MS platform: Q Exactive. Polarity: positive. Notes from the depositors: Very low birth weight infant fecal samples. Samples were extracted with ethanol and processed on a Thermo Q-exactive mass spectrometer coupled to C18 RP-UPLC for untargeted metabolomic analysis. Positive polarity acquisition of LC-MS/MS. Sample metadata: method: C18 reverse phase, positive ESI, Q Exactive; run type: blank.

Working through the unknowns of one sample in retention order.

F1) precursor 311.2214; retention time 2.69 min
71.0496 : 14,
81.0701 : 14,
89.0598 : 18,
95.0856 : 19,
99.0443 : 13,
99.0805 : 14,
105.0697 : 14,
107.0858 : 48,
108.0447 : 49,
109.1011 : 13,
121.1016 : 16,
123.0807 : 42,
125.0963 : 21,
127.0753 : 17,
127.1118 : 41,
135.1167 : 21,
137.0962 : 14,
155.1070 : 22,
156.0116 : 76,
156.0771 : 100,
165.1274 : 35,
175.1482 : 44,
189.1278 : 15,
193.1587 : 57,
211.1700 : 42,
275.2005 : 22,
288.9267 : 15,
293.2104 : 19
Ion formula probably C18H31O4+.
Peaks:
  71.0496 C4H7O+
  81.0701 C6H9+
  95.0856 C7H11+
  99.0443 C5H7O2+
  99.0805 C6H11O+
  105.0697 C8H9+
  107.0858 C8H11+
  109.1011 C8H13+
  121.1016 C9H13+ loss of C9H18O4
  123.0807 C8H11O+ loss of C10H20O3
  125.0963 C8H13O+ loss of C10H18O3
  127.0753 C7H11O2+ loss of C11H20O2
  127.1118 C8H15O+ loss of C10H16O3
  135.1167 C10H15+ loss of C8H16O4
  137.0962 C9H13O+ loss of C9H18O3
  155.1070 C9H15O2+ loss of C9H16O2
  165.1274 C11H17O+ loss of C7H14O3
  175.1482 C13H19+ loss of C5H12O4
  193.1587 C13H21O+ loss of C5H10O3
  211.1700 C13H23O2+ loss of C5H8O2
  275.2005 C18H27O2+ loss of 2 H2O
  293.2104 C18H29O3+ loss of H2O

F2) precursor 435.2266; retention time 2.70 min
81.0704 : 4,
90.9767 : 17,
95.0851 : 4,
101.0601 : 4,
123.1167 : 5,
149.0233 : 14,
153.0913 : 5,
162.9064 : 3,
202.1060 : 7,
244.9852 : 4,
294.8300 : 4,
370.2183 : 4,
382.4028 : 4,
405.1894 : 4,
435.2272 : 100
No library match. No confident formula. Low-mass fragments fit 123.1167 C9H15+, 101.0601 C5H9O2+, 95.0851 C7H11+, 81.0704 C6H9+.

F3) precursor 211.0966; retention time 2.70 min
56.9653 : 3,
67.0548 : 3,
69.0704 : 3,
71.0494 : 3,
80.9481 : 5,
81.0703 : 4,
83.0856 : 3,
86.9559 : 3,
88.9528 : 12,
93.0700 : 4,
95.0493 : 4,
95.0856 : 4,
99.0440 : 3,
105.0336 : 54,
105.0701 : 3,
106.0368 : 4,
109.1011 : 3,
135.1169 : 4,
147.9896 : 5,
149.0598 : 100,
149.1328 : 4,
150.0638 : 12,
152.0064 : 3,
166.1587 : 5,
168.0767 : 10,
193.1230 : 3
[M+H]+ of C11H14O4, probably 2-(2-Hydroxyethoxy)ethyl benzoate, O=C(OCCOCCO)c1ccccc1. Class: Benzene and substituted derivatives.
Peaks:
  81.0703 C6H9+ loss of C5H6O4
  95.0493 C6H7O+ loss of C5H8O3
  105.0336 C7H5O+ benzoyl
  149.0598 C9H9O2+ loss of C2H6O2
Structure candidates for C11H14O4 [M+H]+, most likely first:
  2-(2-Hydroxyethoxy)ethyl benzoate, O=C(OCCOCCO)c1ccccc1: 0.72
  other: 0.28

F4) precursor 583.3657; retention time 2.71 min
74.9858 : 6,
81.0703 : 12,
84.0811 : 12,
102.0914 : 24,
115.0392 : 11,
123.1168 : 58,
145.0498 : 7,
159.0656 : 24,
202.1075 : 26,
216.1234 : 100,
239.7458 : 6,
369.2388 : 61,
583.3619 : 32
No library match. No confident formula. Low-mass fragments fit 123.1168 C9H15+, 115.0392 C5H7O3+, 102.0914 C5H12NO+, 84.0811 C5H10N+, 81.0703 C6H9+.

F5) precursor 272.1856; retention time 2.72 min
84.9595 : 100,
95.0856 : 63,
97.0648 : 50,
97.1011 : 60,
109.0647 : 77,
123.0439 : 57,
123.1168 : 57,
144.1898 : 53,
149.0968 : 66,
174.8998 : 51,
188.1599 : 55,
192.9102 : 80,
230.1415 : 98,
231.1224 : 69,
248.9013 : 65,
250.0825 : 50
Ion formula probably C14H26NO4+.

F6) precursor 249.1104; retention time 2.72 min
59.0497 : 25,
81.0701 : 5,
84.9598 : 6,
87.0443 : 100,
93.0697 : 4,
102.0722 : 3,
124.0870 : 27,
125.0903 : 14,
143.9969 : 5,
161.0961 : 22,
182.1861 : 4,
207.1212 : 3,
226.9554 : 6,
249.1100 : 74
Likely formula C12H18O4 ([M+Na]+, ion C12H18NaO4+). This ion alone may not settle the call.
Peaks:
  59.0497 C3H7O+ loss of C9H11NaO3
  81.0701 C6H9+ loss of C6H9NaO4
  87.0443 C4H7O2+ loss of C8H11NaO2
  161.0961 C11H13O+ loss of CH5NaO3
  249.1100 precursor

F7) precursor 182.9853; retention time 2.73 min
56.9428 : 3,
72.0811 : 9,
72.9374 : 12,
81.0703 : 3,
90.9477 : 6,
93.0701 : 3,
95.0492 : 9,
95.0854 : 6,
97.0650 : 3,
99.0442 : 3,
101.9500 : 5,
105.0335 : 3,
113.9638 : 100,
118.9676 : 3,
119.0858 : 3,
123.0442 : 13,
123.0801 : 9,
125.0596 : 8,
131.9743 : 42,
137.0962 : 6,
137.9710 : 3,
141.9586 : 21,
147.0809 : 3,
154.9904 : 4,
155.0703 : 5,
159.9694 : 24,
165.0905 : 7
Reads as iron adduct ion (FeC5H7N2O2+). A better scan would help confirm this.

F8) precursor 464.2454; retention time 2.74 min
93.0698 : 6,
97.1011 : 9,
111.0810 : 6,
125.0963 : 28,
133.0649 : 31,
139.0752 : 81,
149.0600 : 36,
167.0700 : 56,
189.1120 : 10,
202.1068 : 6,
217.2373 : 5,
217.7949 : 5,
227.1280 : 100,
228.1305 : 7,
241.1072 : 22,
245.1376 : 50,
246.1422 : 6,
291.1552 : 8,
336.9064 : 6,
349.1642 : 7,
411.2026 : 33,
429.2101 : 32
Ion formula probably C21H38NO10+.
Peaks:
  93.0698 C7H9+
  97.1011 C7H13+
  111.0810 C7H11O+
  125.0963 C8H13O+
  133.0649 C9H9O+
  139.0752 C8H11O2+
  149.0600 C9H9O2+
  167.0700 C9H11O3+
  189.1120 C9H17O4+
  202.1068 C9H16NO4+
  227.1280 C12H19O4+
  241.1072 C12H17O5+
  245.1376 C12H21O5+
  349.1642 C19H25O6+ loss of C2H13NO4
  411.2026 C21H31O8+ loss of 2 H2O + NH3
  429.2101 C21H33O9+ loss of H2O + NH3

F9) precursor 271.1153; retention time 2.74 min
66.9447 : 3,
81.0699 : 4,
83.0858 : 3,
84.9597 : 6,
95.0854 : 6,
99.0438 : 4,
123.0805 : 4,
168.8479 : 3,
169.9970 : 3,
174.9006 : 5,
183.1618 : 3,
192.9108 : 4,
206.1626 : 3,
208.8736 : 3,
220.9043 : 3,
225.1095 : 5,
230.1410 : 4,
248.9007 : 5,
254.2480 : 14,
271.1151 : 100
Ion formula C11H20NaO6+; adduct and structure open. This ion alone may not settle the call.

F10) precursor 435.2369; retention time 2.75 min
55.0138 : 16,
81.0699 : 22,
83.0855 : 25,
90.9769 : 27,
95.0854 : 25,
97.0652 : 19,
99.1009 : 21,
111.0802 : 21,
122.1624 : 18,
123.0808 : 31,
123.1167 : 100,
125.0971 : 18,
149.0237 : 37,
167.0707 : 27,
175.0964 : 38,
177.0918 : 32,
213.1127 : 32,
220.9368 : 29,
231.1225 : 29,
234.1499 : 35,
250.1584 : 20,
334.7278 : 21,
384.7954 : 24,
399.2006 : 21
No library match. Tentative formulas, best first: C24H35O7+ (63% of fragment height). Low-mass fragments fit 123.1167 C9H15+, 123.0808 C8H11O+, 97.0652 C6H9O+, 95.0854 C7H11+, 83.0855 C6H11+, 81.0699 C6H9+.

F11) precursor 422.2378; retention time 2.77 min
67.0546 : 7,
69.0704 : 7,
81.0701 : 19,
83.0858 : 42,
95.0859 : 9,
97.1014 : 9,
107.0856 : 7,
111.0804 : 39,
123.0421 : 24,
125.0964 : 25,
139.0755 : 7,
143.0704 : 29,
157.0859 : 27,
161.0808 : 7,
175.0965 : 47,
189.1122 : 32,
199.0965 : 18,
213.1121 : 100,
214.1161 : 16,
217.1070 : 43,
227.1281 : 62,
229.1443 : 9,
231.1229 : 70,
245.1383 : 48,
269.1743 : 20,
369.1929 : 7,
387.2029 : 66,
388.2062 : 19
Ion formula probably C19H36NO9+.
Peaks:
  67.0546 C5H7+
  69.0704 C5H9+
  81.0701 C6H9+
  83.0858 C6H11+
  95.0859 C7H11+
  97.1014 C7H13+
  107.0856 C8H11+
  111.0804 C7H11O+
  125.0964 C8H13O+
  139.0755 C8H11O2+
  143.0704 C7H11O3+
  157.0859 C8H13O3+
  161.0808 C7H13O4+
  175.0965 C8H15O4+
  189.1122 C9H17O4+
  199.0965 C10H15O4+
  213.1121 C11H17O4+
  217.1070 C10H17O5+
  227.1281 C12H19O4+ loss of C7H17NO5
  229.1443 C12H21O4+ loss of C7H15NO5
  231.1229 C11H19O5+ loss of C8H17NO4
  245.1383 C12H21O5+ loss of C7H15NO4
  269.1743 C15H25O4+ loss of C4H11NO5
  369.1929 C19H29O7+ loss of 2 H2O + NH3
  387.2029 C19H31O8+ loss of H2O + NH3

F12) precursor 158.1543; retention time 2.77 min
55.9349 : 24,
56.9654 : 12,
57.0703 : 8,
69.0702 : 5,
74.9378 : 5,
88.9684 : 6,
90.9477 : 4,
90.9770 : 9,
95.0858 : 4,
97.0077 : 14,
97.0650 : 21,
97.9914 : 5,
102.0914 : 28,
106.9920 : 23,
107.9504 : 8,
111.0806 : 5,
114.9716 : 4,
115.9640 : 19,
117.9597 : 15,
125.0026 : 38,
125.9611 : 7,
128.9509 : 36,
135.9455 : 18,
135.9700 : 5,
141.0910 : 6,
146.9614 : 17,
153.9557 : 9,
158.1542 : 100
Ion formula probably C9H20NO+. Some main peaks are unassigned, so the spectrum may be mixed.

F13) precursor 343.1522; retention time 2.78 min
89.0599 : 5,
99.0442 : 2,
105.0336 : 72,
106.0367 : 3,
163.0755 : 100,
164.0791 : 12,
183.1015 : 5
[M+H]+ of C20H22O5; best candidate, uncertain: Di(propylene glycol) dibenzoate, CC(COCC(C)OC(=O)c1ccccc1)OC(=O)c1ccccc1. Class: Benzene and substituted derivatives.
Peaks:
  105.0336 C7H5O+
  163.0755 C10H11O2+ loss of C10H12O3
  183.1015 C10H15O3+ loss of C10H8O2
Structure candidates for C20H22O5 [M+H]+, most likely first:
  Di(propylene glycol) dibenzoate, CC(COCC(C)OC(=O)c1ccccc1)OC(=O)c1ccccc1: 0.60
  2-(2-benzoyloxypropoxy)propyl benzoate, CC(COC(=O)c1ccccc1)OCC(C)OC(=O)c1ccccc1: 0.11
  3-(3-benzoyloxypropoxy)propyl benzoate, O=C(OCCCOCCCOC(=O)c1ccccc1)c1ccccc1: 0.10
  2-(1-benzoyloxypropan-2-yloxy)propyl benzoate, CC(COC(=O)c1ccccc1)OC(C)COC(=O)c1ccccc1: 0.09
  other: 0.10

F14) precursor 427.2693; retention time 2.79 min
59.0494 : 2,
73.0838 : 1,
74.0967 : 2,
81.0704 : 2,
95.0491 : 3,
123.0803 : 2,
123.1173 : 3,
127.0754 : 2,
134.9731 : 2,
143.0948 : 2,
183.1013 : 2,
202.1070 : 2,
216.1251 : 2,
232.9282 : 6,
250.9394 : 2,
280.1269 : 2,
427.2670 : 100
Ion formula probably C21H40NaO7+. This ion alone may not settle the call.

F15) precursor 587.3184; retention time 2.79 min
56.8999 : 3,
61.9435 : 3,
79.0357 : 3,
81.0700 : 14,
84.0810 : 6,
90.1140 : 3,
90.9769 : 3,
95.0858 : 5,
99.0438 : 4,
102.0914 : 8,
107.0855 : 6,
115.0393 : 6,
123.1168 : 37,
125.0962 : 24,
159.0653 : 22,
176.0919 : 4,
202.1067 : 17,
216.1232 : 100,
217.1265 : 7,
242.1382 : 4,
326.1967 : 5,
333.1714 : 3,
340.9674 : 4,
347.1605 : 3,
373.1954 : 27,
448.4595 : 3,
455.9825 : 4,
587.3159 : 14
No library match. Tentative formulas, best first: C28H47N2O11+ (88% of fragment height). Low-mass fragments fit 125.0962 C8H13O+, 123.1168 C9H15+, 115.0393 C5H7O3+, 107.0855 C8H11+, 84.0810 C5H10N+, 81.0700 C6H9+.

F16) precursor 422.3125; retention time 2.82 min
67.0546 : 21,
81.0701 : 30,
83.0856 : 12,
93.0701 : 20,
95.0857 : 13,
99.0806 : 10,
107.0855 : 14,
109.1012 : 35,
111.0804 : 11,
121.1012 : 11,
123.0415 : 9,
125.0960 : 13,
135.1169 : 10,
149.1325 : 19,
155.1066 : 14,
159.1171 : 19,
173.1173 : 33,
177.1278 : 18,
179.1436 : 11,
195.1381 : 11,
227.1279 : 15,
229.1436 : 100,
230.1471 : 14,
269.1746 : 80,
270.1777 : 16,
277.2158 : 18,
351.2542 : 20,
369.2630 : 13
Probably MG 18:1;O3, C21H40O7, as [M+NH4]+.
Peaks:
  67.0546 C5H7+
  81.0701 C6H9+
  83.0856 C6H11+
  93.0701 C7H9+
  95.0857 C7H11+
  99.0806 C6H11O+
  107.0855 C8H11+
  109.1012 C8H13+
  111.0804 C7H11O+
  121.1012 C9H13+
  125.0960 C8H13O+
  135.1169 C10H15+
  149.1325 C11H17+
  155.1066 C9H15O2+
  159.1171 C12H15+
  173.1173 C9H17O3+
  177.1278 C12H17O+
  179.1436 C12H19O+
  195.1381 C12H19O2+
  227.1279 C12H19O4+ loss of C9H25NO3
  229.1436 C12H21O4+ loss of C9H23NO3
  277.2158 C18H29O2+ loss of C3H15NO5
  351.2542 C21H35O4+ loss of H9NO3
  369.2630 C21H37O5+ loss of 2 H2O + NH3

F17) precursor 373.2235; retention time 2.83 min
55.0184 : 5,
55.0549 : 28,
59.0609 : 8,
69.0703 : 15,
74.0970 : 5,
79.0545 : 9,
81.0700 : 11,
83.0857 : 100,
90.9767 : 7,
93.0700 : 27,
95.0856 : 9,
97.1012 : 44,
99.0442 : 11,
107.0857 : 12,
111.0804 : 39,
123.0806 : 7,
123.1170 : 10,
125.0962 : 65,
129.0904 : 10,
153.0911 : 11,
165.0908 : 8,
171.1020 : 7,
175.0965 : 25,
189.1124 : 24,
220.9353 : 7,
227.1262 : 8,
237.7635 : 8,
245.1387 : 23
Ion formula probably C19H33O7+.
Peaks:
  55.0184 C3H3O+
  55.0549 C4H7+
  69.0703 C5H9+
  79.0545 C6H7+
  81.0700 C6H9+
  83.0857 C6H11+
  93.0700 C7H9+
  95.0856 C7H11+
  97.1012 C7H13+
  99.0442 C5H7O2+
  107.0857 C8H11+
  111.0804 C7H11O+
  123.0806 C8H11O+
  123.1170 C9H15+
  125.0962 C8H13O+
  129.0904 C7H13O2+
  153.0911 C9H13O2+
  165.0908 C10H13O2+
  171.1020 C9H15O3+
  175.0965 C8H15O4+ loss of C11H18O3
  189.1124 C9H17O4+ loss of C10H16O3
  245.1387 C12H21O5+ loss of C7H12O2

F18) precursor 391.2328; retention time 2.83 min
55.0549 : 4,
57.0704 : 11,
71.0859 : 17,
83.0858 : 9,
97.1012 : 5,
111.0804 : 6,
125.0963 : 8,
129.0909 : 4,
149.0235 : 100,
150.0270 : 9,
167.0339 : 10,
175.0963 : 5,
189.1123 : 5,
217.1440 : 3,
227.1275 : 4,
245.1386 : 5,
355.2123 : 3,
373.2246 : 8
Ion formula probably C19H35O8+.
Peaks:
  57.0704 C4H9+
  71.0859 C5H11+
  83.0858 C6H11+
  97.1012 C7H13+
  111.0804 C7H11O+
  125.0963 C8H13O+
  149.0235 C8H5O3+
  167.0339 C8H7O4+
  175.0963 C8H15O4+
  189.1123 C9H17O4+
  227.1275 C12H19O4+ loss of C7H16O4
  245.1386 C12H21O5+ loss of C7H14O3

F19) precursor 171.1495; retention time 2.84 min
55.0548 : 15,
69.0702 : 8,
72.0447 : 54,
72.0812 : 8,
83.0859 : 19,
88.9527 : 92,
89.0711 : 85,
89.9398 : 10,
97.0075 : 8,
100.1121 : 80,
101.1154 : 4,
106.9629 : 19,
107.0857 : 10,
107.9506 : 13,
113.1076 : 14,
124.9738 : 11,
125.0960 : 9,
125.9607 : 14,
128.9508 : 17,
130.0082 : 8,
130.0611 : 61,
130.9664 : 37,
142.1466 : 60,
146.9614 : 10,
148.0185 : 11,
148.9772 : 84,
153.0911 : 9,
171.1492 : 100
Likely formula C9H18N2O ([M+H]+, ion C9H19N2O+).
